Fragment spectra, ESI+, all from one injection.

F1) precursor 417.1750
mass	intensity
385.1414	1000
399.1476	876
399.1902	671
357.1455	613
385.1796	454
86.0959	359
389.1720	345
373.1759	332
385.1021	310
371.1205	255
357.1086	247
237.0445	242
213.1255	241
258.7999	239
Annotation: Fragments with one fitting formula: 86.0959 C5H12N+. Commonly read as 86.0959 (leucine or isoleucine immonium), though other structures fit. No confident formula. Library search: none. Elutes at 3.7 min.

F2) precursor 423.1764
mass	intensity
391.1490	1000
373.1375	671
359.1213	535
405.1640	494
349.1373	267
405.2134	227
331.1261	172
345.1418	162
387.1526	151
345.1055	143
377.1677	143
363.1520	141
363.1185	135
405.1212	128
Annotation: Tentative composition C20H27N2O8+. Confidence 0.74. Elutes at 3.8 min.
Annotated peaks: m/z 405.1640 C20H25N2O7+ (H2O lost); m/z 391.1490 C19H23N2O7+ (CH4O lost); m/z 387.1526 C20H23N2O6+ (2 H2O lost); m/z 373.1375 C19H21N2O6+ (CH6O2 lost); m/z 363.1185 C17H19N2O7+ (C3H8O lost); m/z 349.1373 C17H21N2O6+ (C3H6O2 lost); m/z 345.1418 C15H23NO8+•; m/z 331.1261 C14H21NO8+•

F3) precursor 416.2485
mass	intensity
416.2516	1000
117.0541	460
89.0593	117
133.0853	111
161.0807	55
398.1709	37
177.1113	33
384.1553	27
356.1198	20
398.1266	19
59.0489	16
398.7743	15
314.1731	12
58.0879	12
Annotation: Fragments with one fitting formula: 161.0807 C7H13O4+, 133.0853 C6H13O3+, 117.0541 C5H9O3+, 89.0593 C4H9O2+. Commonly read as 133.0853 (polyethylene glycol unit), 89.0593 (polyethylene glycol unit), though other structures fit. Candidate ion formulas, none certain: C17H38NO10+, score 0.42. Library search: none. Elutes at 3.9 min.

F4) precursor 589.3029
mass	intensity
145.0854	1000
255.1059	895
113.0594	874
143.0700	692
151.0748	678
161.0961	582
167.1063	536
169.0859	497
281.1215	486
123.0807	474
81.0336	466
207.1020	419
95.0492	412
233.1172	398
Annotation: Fragments with one fitting formula: 169.0859 C9H13O3+, 167.1063 C10H15O2+, 145.0854 C7H13O3+, 143.0700 C7H11O3+, 123.0807 C8H11O+, 113.0594 C6H9O2+, 95.0492 C6H7O+, 81.0336 C5H5O+. No confident formula. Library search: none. Elutes at 4.1 min.

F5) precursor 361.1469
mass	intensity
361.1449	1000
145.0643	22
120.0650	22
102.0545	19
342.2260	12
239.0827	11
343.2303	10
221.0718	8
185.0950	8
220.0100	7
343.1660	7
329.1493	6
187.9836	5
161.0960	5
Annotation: Fragments with one fitting formula: 120.0650 C4H10NO3+, 102.0545 C4H8NO2+. No confident formula. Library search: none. Elutes at 4.3 min.

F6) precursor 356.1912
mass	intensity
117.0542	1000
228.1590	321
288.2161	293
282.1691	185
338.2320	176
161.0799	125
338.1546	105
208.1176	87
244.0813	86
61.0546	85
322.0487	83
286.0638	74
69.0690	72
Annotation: Fragments with one fitting formula: 117.0542 C5H9O3+. Candidate ion formulas, none certain: C14H30NO9+, score 0.42. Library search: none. Elutes at 4.3 min.

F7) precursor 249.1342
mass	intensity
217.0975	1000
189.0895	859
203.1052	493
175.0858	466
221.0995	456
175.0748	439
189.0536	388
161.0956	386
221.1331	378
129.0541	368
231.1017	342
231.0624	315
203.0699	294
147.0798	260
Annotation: Fragments with one fitting formula: 129.0541 C6H9O3+. No confident formula. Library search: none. Elutes at 4.3 min.

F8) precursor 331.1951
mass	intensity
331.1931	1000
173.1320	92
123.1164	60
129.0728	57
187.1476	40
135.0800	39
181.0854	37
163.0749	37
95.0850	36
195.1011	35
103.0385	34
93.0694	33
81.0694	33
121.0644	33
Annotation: Fragments with one fitting formula: 123.1164 C9H15+, 121.0644 C8H9O+, 103.0385 C4H7O3+, 95.0850 C7H11+, 93.0694 C7H9+, 81.0694 C6H9+. No confident formula. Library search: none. Elutes at 4.3 min.

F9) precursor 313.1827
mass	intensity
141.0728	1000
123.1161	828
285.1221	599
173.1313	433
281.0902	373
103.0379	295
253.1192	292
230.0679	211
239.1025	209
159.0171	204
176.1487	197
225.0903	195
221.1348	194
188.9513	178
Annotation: Fragments with one fitting formula: 123.1161 C9H15+. No confident formula. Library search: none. Elutes at 4.4 min.

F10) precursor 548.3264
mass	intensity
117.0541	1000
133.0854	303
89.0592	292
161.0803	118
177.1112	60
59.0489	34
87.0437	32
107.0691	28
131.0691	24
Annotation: Likely COC(=O)COCCOCCOCCOCCOCCOCCOCCOCCOCCOCCO (C23H46O13, [M+NH4]+). Class: Carboxylic acids and derivatives. Confidence 0.73. Elutes at 4.4 min.
Annotated peaks: m/z 177.1112 C8H17O4+ (piece *CCOCCOCCOCCO); m/z 161.0803 C7H13O4+; m/z 133.0854 C6H13O3+ (piece *CCOCCOCCO); m/z 117.0541 C5H9O3+; m/z 89.0592 C4H9O2+ (piece *CCOCCO)
Chance of each structure for C23H46O13 [M+NH4]+: COC(=O)COCCOCCOCCOCCOCCOCCOCCOCCOCCOCCO 0.73; O=C(O)CCOCCOCCOCCOCCOCCOCCOCCOCCOCCOCCO 0.04; something else 0.23

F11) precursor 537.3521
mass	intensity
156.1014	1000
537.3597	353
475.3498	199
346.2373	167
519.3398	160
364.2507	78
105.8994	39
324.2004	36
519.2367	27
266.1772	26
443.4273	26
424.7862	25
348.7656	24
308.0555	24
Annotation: Tentative composition C29H49N2O7+. Confidence 0.85. Elutes at 4.4 min.
Annotated peaks: m/z 519.3398 C29H47N2O6+ (H2O lost); m/z 475.3498 C28H47N2O4+ (CH2O3 lost); m/z 346.2373 C21H32NO3+ (C8H17NO4 lost); m/z 156.1014 C8H14NO2+

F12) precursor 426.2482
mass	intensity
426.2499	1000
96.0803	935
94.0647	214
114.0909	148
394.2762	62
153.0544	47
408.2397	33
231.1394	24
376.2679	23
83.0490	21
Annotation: Candidate ion formulas, none certain: C22H36NO7+, score 0.94. Top candidate: [M+H]+ of C22H35NO7. Assuming C22H36NO7+: fragment formulas: 153.0544 C8H9O3+, 114.0909 C6H12NO+, 96.0803 C6H10N+, 94.0647 C6H8N+. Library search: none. Elutes at 4.5 min.

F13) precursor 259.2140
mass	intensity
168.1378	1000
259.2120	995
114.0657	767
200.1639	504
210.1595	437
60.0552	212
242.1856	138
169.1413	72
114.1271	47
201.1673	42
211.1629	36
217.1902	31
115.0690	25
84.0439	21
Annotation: Ion C12H27N4O2+, likely [M+H]+ of C12H26N4O2; structure open. Class: Carboxylic acids and derivatives. Confidence 0.84. Elutes at 4.5 min.
Annotated peaks: m/z 259.2120 C12H27N4O2+ (precursor); m/z 242.1856 C12H24N3O2+ (NH3 lost); m/z 210.1595 C11H20N3O+ (CH7NO lost); m/z 200.1639 C11H22NO2+ (CH5N3 lost); m/z 168.1378 C10H18NO+ (C2H9N3O lost); m/z 114.1271 C7H16N+ (C5H11N3O2 lost); m/z 114.0657 C4H8N3O+ (C8H19NO lost)

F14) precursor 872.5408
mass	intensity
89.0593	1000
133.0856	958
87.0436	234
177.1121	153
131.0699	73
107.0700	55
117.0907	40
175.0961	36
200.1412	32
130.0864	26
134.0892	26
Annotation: Likely OCCOCCOCCOCCOCCOCCOCCOCCOCCOCCOCCOCCOCCOCCOCCOCCOCCOCCOCCO (C38H78O20, [M+NH4]+). Class: Organooxygen compounds. Confidence 0.73. Elutes at 4.7 min.
Annotated peaks: m/z 177.1121 C8H17O4+ (piece *CCOCCOCCOCCO); m/z 133.0856 C6H13O3+ (piece *CCOCCOCCO); m/z 131.0699 C6H11O3+; m/z 117.0907 C6H13O2+; m/z 107.0700 C4H11O3+ (piece *OCCOCCO); m/z 89.0593 C4H9O2+ (piece *CCOCCO); m/z 87.0436 C4H7O2+
Chance of each structure for C38H78O20 [M+NH4]+: OCCOCCOCCOCCOCCOCCOCCOCCOCCOCCOCCOCCOCCOCCOCCOCCOCCOCCOCCO 0.73; something else 0.27

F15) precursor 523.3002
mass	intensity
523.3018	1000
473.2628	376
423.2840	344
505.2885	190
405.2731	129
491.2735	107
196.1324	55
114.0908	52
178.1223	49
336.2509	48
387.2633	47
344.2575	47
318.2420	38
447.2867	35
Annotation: Tentative composition C27H43N2O8+. Confidence 0.65. Elutes at 4.8 min.
Annotated peaks: m/z 523.3018 C27H43N2O8+ (precursor); m/z 505.2885 C27H41N2O7+ (H2O lost); m/z 491.2735 C26H39N2O7+ (CH4O lost); m/z 473.2628 C26H37N2O6+ (CH6O2 lost); m/z 423.2840 C23H39N2O5+ (C4H4O3 lost); m/z 405.2731 C23H37N2O4+ (C4H6O4 lost); m/z 387.2633 C23H35N2O3+ (C4H8O5 lost); m/z 344.2575 C22H34NO2+ (C5H9NO6 lost); m/z 318.2420 C20H32NO2+; m/z 196.1324 C11H18NO2+; m/z 178.1223 C11H16NO+; m/z 114.0908 C6H12NO+

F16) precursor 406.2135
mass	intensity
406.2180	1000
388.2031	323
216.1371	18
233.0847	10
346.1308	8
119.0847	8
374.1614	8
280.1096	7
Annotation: Losses from the precursor: H2O to 388.2031. Candidate ion formulas, none certain: C21H29FN3O4+, score 0.11. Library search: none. Elutes at 4.8 min.

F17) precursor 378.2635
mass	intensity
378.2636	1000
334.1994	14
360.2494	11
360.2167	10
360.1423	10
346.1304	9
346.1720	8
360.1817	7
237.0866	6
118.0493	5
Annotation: Tentative composition C22H36NO4+. Elutes at 5.1 min.

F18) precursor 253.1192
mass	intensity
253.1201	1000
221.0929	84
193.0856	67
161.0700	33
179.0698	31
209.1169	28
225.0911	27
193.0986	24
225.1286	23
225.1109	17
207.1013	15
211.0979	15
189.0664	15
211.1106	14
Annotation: Losses from the precursor: CH4O to 221.0929, C2H4O2 to 193.0986. No confident formula. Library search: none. Elutes at 5.1 min.

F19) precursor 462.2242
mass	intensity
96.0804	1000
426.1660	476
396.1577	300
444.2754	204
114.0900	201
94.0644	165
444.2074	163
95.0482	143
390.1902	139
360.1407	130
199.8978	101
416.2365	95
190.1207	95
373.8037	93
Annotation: Fragments with one fitting formula: 96.0804 C6H10N+, 94.0644 C6H8N+. No confident formula. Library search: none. Elutes at 5.1 min.

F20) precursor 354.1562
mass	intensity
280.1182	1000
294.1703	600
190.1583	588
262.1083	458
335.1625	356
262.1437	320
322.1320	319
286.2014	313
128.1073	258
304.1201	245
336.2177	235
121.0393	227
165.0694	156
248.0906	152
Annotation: No confident formula. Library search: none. Elutes at 5.1 min.

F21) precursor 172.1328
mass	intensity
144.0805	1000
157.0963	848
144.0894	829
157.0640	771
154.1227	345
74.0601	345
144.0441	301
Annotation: Ion C9H18NO2+, likely [M+H]+ of C9H17NO2; structure open. Elutes at 5.2 min.

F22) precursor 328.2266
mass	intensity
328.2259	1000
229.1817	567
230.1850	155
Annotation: Tentative composition C21H30NO2+. Confidence 0.83. Elutes at 5.2 min.
Annotated peaks: m/z 328.2259 C21H30NO2+ (precursor); m/z 229.1817 C16H23N+•

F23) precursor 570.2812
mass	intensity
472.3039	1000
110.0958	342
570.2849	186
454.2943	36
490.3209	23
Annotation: Losses from the precursor: H3PO4 to 472.3039. Fragments with one fitting formula: 110.0958 C7H12N+. No confident formula. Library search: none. Elutes at 5.3 min.

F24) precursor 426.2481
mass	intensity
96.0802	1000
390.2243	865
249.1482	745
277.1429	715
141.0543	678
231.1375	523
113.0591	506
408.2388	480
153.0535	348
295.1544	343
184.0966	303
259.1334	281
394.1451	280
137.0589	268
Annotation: Tentative composition C22H36NO7+. Confidence 0.86. Elutes at 5.4 min.
Annotated peaks: m/z 277.1429 C16H21O4+ (C6H15NO3 lost); m/z 249.1482 C15H21O3+ (C7H15NO4 lost); m/z 231.1375 C15H19O2+ (C7H17NO5 lost); m/z 184.0966 C9H14NO3+; m/z 153.0535 C8H9O3+; m/z 141.0543 C7H9O3+; m/z 137.0589 C8H9O2+; m/z 113.0591 C6H9O2+; m/z 96.0802 C6H10N+

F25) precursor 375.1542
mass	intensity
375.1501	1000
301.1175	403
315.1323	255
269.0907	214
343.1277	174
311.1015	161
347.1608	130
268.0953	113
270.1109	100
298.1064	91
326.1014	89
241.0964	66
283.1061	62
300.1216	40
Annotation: Losses from the precursor: CH4O to 343.1277, C2H4O2 to 315.1323. Candidate ion formulas, none certain: C19H23N2O6+, score 0.89. Top candidate: [M+H]+ of C19H22N2O6. Assuming C19H23N2O6+: fragments: 343.1277 C18H19N2O5+, 326.1014 C18H16NO5+, 315.1323 C17H19N2O4+, 311.1015 C17H15N2O4+, 301.1175 C16H17N2O4+, 300.1216 C17H18NO4+, 298.1064 C17H16NO4+, 283.1061 C16H15N2O3+, 270.1109 C16H16NO3+, 269.0907 C15H13N2O3+, 268.0953 C16H14NO3+, 241.0964 C14H13N2O2+. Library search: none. Elutes at 5.6 min.

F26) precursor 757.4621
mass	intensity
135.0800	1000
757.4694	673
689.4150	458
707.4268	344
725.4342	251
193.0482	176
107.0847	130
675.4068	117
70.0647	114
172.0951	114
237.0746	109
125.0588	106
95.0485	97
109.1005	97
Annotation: Losses from the precursor: CH4O to 725.4342. Fragments with one fitting formula: 135.0800 C9H11O+, 109.1005 C8H13+, 107.0847 C8H11+, 95.0485 C6H7O+, 70.0647 C4H8N+. No confident formula. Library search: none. Elutes at 5.7 min.

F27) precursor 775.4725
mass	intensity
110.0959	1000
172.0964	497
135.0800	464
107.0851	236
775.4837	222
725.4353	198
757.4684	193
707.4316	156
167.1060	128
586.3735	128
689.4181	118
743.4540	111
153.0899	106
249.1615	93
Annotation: Fragments with one fitting formula: 172.0964 C8H14NO3+, 135.0800 C9H11O+, 110.0959 C7H12N+, 107.0851 C8H11+. No confident formula. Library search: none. Elutes at 5.8 min.

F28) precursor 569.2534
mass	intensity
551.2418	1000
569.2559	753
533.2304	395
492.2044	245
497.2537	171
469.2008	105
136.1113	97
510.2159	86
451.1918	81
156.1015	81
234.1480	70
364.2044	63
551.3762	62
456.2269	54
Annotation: Losses from the precursor: H2O to 551.2418, 2 H2O to 533.2304. Candidate ion formulas, none certain: C32H39N2NaO4P+, score 0.54. Top candidate: [M+Na]+ of C32H39N2O4P. Assuming C32H39N2NaO4P+: assigned ions: 551.2418 C32H37N2NaO3P+, 364.2044 C27H26N+, 136.1113 C9H14N+. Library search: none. Elutes at 5.9 min.

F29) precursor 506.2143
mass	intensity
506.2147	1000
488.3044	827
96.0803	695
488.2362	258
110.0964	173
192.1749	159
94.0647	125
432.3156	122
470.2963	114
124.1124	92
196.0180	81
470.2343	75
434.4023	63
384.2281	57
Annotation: Fragments with one fitting formula: 110.0964 C7H12N+, 96.0803 C6H10N+, 94.0647 C6H8N+. No confident formula. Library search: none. Elutes at 6.0 min.

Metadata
MS platform: Q Exactive
This injection: run type: standard
Project: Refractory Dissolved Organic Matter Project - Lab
